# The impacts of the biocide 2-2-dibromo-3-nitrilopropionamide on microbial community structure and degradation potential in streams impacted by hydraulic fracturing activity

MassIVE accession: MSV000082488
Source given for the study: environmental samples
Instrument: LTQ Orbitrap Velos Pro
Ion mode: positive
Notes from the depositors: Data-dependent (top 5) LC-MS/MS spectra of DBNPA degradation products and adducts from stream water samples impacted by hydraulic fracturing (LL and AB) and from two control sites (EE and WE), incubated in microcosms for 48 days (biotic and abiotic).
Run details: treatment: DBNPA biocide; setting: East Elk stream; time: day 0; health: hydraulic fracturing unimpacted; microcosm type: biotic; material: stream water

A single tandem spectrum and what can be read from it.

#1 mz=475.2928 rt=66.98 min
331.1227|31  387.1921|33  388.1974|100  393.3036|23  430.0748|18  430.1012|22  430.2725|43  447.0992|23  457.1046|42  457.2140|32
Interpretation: No confident match or formula.
